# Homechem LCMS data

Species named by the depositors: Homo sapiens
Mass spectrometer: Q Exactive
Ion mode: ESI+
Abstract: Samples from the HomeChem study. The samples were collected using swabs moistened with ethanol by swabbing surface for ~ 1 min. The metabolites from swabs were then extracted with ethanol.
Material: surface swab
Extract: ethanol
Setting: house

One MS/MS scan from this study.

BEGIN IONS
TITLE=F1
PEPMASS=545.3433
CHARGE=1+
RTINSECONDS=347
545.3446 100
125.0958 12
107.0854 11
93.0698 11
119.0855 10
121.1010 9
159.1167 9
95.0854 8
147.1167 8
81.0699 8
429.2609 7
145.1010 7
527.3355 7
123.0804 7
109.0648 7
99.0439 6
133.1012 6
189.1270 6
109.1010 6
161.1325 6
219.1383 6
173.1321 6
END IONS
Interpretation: Likely formula C30H50O7 ([M+Na]+, ion C30H50NaO7+). A better scan would help confirm this. (p = 0.86).
Assigned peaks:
81.0699 C6H9+
93.0698 C7H9+
95.0854 C7H11+
99.0439 C5H7O2+
107.0854 C8H11+
109.0648 C7H9O+
109.1010 C8H13+
119.0855 C9H11+
133.1012 C10H13+
145.1010 C11H13+
147.1167 C11H15+
159.1167 C12H15+
161.1325 C12H17+
173.1321 C13H17+
189.1270 C13H17O+
219.1383 C14H19O2+
429.2609 C24H38NaO5+
527.3355 C30H48NaO6+
545.3446 C30H50NaO7+ precursor
